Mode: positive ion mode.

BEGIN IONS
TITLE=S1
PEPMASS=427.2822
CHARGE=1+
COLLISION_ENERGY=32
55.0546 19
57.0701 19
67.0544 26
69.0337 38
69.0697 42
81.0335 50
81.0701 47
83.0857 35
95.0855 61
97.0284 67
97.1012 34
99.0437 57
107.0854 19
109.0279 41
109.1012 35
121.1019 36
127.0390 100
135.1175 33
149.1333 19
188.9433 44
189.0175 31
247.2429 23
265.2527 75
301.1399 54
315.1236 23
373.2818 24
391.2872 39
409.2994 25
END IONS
A weak lead: MG 22:5, C25H40O4, [M+Na]+. Another ion of the same compound would help confirm this. Confidence 0.71. The spectrum may be mixed. It comes off at 16.0 min.
Peaks: 55.0546 = C4H7+; 57.0701 = C4H9+; 67.0544 = C5H7+; 69.0337 = C4H5O+; 69.0697 = C5H9+; 81.0335 = C5H5O+; 81.0701 = C6H9+; 83.0857 = C6H11+; 95.0855 = C7H11+; 97.0284 = C5H5O2+; 97.1012 = C7H13+; 99.0437 = C5H7O2+; 107.0854 = C8H11+; 109.0279 = C6H5O2+; 109.1012 = C8H13+; 121.1019 = C9H13+; 127.0390 = C6H7O3+; 135.1175 = C10H15+; 149.1333 = C11H17+; 247.2429 = C18H31+; 265.2527 = C18H33O+

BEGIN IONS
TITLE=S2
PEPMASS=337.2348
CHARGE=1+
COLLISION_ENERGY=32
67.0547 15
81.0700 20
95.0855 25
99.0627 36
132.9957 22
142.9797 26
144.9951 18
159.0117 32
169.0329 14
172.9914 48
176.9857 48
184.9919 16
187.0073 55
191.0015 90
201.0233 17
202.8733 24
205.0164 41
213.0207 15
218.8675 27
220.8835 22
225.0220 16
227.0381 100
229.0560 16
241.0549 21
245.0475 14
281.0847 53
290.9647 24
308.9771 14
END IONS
Best ion formula, uncertain: C18H34NaO4+. Another ion of the same compound would help confirm this. The spectrum may be mixed. It comes off at 16.0 min.

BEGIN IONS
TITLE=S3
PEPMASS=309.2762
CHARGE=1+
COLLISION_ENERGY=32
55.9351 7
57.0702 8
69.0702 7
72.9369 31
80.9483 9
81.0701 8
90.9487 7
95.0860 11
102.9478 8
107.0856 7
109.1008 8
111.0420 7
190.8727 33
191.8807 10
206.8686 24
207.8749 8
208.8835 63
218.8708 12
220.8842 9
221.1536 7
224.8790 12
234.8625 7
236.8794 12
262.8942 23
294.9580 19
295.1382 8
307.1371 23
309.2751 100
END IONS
Fragments with one fitting formula: 109.1008 C8H13+, 107.0856 C8H11+, 95.0860 C7H11+, 81.0701 C6H9+, 69.0702 C5H9+, 57.0702 C4H9+. The spectrum may be mixed. It comes off at 16.0 min.

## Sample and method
Sample origin: Homo sapiens
Instrument: Thermo Q Exactive HF-X Orbitrap
Study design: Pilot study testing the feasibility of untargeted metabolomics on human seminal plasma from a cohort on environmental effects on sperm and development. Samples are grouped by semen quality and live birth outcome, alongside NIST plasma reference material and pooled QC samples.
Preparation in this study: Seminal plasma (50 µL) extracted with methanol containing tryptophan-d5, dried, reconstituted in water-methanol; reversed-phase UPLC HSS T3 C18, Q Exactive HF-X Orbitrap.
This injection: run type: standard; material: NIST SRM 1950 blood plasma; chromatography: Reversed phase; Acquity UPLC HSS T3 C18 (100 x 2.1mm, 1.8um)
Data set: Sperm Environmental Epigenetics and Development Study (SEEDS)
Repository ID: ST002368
